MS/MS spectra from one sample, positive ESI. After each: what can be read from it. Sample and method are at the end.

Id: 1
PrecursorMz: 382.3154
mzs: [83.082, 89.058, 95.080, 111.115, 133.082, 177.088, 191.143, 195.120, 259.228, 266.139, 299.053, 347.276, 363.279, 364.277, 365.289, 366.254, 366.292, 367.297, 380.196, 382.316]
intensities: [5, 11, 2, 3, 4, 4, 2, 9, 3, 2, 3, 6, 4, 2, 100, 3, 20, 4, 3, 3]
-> Tentative composition C19H44NO6+. This ion alone may not settle the call. Confidence 0.66. Retention time: 6.2 min.
Peak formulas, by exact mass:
  89.058 = C4H9O2+
  347.276 = C19H39O5+ loss of H2O + NH3
  365.289 = C19H41O6+ loss of NH3
  382.316 = precursor

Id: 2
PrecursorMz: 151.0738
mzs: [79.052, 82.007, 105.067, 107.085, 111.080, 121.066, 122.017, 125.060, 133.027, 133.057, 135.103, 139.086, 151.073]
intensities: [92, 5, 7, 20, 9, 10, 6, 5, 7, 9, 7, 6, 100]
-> Losses from the precursor: CO2 to 107.085. Fragments with one fitting formula: 111.080 C7H11O+, 107.085 C8H11+. Retention time: 6.2 min.

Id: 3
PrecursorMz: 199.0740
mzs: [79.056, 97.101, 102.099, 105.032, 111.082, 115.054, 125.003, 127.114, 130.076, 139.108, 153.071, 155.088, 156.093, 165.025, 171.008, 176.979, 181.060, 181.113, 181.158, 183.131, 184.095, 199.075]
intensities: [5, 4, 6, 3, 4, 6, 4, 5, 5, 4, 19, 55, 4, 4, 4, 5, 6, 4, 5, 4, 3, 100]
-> Fragments with one fitting formula: 115.054 C9H7+. Retention time: 6.3 min.

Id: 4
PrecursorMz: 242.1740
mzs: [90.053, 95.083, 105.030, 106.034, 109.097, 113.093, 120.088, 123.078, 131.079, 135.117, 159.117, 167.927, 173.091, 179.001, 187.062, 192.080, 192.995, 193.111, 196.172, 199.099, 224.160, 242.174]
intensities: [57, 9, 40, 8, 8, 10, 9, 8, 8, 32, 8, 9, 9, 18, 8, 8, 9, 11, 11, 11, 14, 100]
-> Fragments with one fitting formula: 135.117 C10H15+. Retention time: 6.2 min.

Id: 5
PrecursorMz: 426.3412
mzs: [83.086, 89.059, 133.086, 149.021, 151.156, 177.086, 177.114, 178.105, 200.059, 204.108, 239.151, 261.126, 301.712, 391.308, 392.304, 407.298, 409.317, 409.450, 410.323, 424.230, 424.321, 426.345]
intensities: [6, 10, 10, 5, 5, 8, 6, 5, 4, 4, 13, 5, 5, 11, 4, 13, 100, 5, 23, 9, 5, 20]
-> Tentative composition C21H48NO7+. This ion alone may not settle the call. Retention time: 6.3 min.

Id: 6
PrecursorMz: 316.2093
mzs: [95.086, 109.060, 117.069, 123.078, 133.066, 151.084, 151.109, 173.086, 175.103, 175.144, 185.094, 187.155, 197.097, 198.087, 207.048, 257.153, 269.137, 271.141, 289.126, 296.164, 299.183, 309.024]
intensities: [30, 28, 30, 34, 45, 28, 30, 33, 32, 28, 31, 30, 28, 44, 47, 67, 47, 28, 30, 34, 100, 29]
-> Fragments with one fitting formula: 117.069 C9H9+. Retention time: 6.3 min.

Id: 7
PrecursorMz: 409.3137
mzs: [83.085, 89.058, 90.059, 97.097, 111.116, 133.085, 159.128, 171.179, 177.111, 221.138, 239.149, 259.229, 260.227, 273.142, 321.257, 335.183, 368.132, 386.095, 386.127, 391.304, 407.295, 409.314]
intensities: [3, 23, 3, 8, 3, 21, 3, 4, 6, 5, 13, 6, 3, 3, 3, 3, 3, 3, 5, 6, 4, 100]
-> C21H45O7+; most likely C21H44O7 as [M+H]+. No structure assigned. This scan alone may not settle the call. Confidence 0.84. Retention time: 6.3 min.
Ranked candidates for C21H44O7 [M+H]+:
  CCCCCCCCCOCCOCCOCCOCCOCCOCCO 29%
  CCCCCCCCCC(O)COCCOCCOCCOCCOCCO 8%
  CCCCCC(CCC)OCCOCCOCCOCCOCCOCCO 8%
  CCCCC(CCCOCCOCCO)CCCOCCOCCOCCO 5%
  CCCCC(CC(C)C)OCCOCCOCCOCCOCCOCCO 3%
  something else 47%
Peak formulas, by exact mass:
  83.085 = C6H11+
  89.058 = C4H9O2+
  111.116 = C8H15+
  133.085 = C6H13O3+
  177.111 = C8H17O4+
  221.138 = C10H21O5+
  391.304 = C21H43O6+ loss of H2O
  409.314 = precursor

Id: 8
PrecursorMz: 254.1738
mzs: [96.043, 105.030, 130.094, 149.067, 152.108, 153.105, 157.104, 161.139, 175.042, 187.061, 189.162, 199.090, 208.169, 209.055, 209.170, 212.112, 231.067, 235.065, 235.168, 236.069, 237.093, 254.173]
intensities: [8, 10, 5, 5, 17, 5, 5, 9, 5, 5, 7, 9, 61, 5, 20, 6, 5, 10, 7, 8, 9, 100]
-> Tentative composition C14H24NO3+. Retention time: 6.3 min.

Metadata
Study organism: Sediment community
Instrument: maXis
Study design: Standards and controls accompanying a study of the metabolome of Belizean sediment. The runs include pure compound standards, a resin blank and sediment extracts made with different solvents.
This injection: method: maXis; material: sediment extract; extract: ethyl acetate
Title: Standards and Controls Relating to Belizean Sediment Metabolome Analysis
